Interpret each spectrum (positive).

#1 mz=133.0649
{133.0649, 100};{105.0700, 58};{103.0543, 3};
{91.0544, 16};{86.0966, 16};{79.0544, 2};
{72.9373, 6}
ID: Neutral losses: CO to 105.0700, C2H2O to 91.0544. Low-mass fragments fit 105.0700 C8H9+, 103.0543 C8H7+, 91.0544 C7H7+, 86.0966 C5H12N+. Commonly read as 91.0544 (benzyl or tropylium), 86.0966 (leucine or isoleucine immonium), though other structures fit. No confident formula. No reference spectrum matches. tR 3.3 min.

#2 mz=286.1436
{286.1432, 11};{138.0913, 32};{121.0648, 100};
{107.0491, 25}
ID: Likely 3-(4-hydroxyphenyl)-N-[2-(4-hydroxyphenyl)ethyl]propanamide, O=C(CCc1ccc(O)cc1)NCCc1ccc(O)cc1 (C17H19NO3, [M+H]+). Likely class: Phenols. Confidence 0.72. tR 3.3 min.
Annotated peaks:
- 107.0491 = C7H7O+ hydroxybenzyl
- 121.0648 = C8H9O+ loss of C9H11NO2
- 138.0913 = C8H12NO+ loss of C9H8O2
- 286.1432 = precursor
Chance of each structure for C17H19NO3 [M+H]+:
- 3-(4-hydroxyphenyl)-N-[2-(4-hydroxyphenyl)ethyl]propanamide, O=C(CCc1ccc(O)cc1)NCCc1ccc(O)cc1 72%
- not listed 28%

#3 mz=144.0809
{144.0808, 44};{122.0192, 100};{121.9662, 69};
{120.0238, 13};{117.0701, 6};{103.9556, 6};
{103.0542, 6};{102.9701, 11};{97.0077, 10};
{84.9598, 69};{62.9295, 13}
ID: Reads as inorganic or metal-containing ion. A better scan would help confirm this. Confidence 0.78. tR 3.3 min.

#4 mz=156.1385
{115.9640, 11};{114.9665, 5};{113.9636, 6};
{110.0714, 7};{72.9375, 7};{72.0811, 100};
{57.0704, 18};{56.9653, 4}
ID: C9H18NO+; most likely C9H17NO as [M+H]+. No structure assigned. Confidence 0.83. tR 3.3 min.
Annotated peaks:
- 57.0704 = C4H9+ loss of C5H9NO
- 72.0811 = C4H10N+ loss of C5H8O

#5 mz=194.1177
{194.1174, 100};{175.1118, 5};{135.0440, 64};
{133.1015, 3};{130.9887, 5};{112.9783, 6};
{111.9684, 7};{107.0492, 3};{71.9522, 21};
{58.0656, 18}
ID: C11H16NO2+; most likely C11H16NO2 as [M]+. No structure assigned. Confidence 0.80. tR 3.4 min.
Annotated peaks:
- 58.0656 = C3H8N+ loss of C8H8O2
- 107.0492 = C7H7O+ loss of C4H9NO
- 133.1015 = C10H13+ loss of CH3NO2
- 135.0440 = C8H7O2+ loss of C3H9N
- 194.1174 = precursor
Chance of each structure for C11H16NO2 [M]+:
- (4-carboxyphenyl)methyl-trimethylazanium, C[N+](C)(C)Cc1ccc(C(=O)O)cc1 48%
- (3-carboxyphenyl)methyl-trimethylazanium, C[N+](C)(C)Cc1cccc(C(=O)O)c1 3%
- not listed 49%

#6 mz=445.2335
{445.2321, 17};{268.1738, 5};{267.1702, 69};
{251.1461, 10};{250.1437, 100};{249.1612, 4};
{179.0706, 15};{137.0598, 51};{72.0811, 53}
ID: [M+H]+ of C24H32N2O6; best candidate, uncertain: JBIR-94, COc1cc(CCC(=O)NCCCCNC(=O)CCc2ccc(O)c(OC)c2)ccc1O. Likely class: Phenols. Confidence 0.70. tR 3.4 min.
Annotated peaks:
- 72.0811 = C4H10N+
- 137.0598 = C8H9O2+
- 179.0706 = C10H11O3+
- 250.1437 = C14H20NO3+ loss of C10H13NO3
- 267.1702 = C14H23N2O3+ loss of C10H10O3
- 445.2321 = precursor
Chance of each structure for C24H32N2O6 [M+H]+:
- JBIR-94, COc1cc(CCC(=O)NCCCCNC(=O)CCc2ccc(O)c(OC)c2)ccc1O 70%
- not listed 30%

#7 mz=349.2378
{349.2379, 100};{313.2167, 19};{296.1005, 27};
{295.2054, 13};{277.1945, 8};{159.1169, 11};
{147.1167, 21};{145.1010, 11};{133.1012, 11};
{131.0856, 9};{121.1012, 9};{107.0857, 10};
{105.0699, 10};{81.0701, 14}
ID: Composition C21H33O4+; not identified further. Confidence 0.94. tR 3.4 min.
Annotated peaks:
- 81.0701 = C6H9+
- 105.0699 = C8H9+
- 107.0857 = C8H11+
- 121.1012 = C9H13+
- 131.0856 = C10H11+
- 133.1012 = C10H13+
- 145.1010 = C11H13+
- 147.1167 = C11H15+
- 159.1169 = C12H15+ loss of C9H18O4
- 277.1945 = C21H25+ loss of H8O4
- 295.2054 = C21H27O+ loss of 3 H2O
- 313.2167 = C21H29O2+ loss of 2 H2O
- 349.2379 = precursor

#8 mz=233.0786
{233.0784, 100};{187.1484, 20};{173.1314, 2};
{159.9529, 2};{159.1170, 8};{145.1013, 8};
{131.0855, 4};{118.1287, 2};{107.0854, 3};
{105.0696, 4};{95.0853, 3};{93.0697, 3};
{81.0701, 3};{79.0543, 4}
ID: C11H14NaO4+; most likely C11H14O4 as [M+Na]+. No structure assigned. tR 3.4 min.

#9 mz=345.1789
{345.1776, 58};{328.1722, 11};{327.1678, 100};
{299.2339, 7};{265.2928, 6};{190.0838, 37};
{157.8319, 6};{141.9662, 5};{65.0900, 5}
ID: Best ion formula, uncertain: C17H26N2NaO4+. A better scan would help confirm this. Confidence 0.70. tR 3.4 min.
Annotated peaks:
- 190.0838 = C9H13NNaO2+ loss of C8H13NO2
- 327.1678 = C17H24N2NaO3+ loss of H2O
- 345.1776 = precursor

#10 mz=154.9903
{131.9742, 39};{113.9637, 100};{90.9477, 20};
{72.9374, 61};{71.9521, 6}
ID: Reads as inorganic or metal-containing ion. Confidence 0.80. tR 3.4 min.

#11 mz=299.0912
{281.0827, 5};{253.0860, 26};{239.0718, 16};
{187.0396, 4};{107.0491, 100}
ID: C17H15O5+; most likely C17H14O5 as [M+H]+. No structure assigned. Confidence 0.86. tR 3.5 min.
Annotated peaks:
- 107.0491 = C7H7O+ loss of C10H8O4
- 187.0396 = C11H7O3+ loss of C6H8O2
- 253.0860 = C16H13O3+ loss of CH2O2
Chance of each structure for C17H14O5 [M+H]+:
- O=C1C=C(c2ccc(O)cc2O)C(Cc2ccc(O)cc2)O1 49%
- O=C(O)C=C1c2ccc(O)cc2OC1Cc1ccc(O)cc1 4%
- O=C1OC(Cc2ccc(O)cc2)C(c2ccc(O)cc2)=C1O 3%
- not listed 44%

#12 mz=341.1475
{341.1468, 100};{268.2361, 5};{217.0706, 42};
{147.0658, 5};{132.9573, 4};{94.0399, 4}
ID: Best ion formula, uncertain: C17H22N2NaO4+. Confidence 0.55. tR 3.5 min.
Annotated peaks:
- 147.0658 = C6H11O4+ loss of C11H11N2Na
- 217.0706 = C10H12NNaO3+•
- 341.1468 = precursor

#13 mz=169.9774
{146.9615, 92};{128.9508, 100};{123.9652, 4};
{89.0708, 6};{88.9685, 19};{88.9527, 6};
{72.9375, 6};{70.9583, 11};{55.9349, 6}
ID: Reads as inorganic or metal-containing ion. Confidence 0.80. tR 3.6 min.

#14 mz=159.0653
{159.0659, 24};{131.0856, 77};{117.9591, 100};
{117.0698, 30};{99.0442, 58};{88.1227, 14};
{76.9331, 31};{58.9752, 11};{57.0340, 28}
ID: Best ion formula, uncertain: C7H11O4+. A better scan would help confirm this. tR 3.6 min.

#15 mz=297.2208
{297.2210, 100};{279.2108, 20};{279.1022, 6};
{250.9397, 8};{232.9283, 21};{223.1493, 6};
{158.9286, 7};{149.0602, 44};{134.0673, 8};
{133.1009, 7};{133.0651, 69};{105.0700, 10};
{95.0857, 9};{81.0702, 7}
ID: Composition C21H29O+; not identified further. A better scan would help confirm this. Confidence 0.94. tR 3.6 min.
Annotated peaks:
- 81.0702 = C6H9+
- 95.0857 = C7H11+
- 105.0700 = C8H9+ loss of C13H20O
- 133.0651 = C9H9O+ loss of C12H20
- 133.1009 = C10H13+ loss of C11H16O
- 279.2108 = C21H27+ loss of H2O
- 297.2210 = precursor

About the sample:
Organism or sample type: Rattus norvegicus
MS platform: Q Exactive
This injection: extract: 50% MeOH; material: cecum; method: C18 reverse phase, positive mode, Q Exactive; setting: site MI
Study: CMI - SEED - Cecum Metabolomics
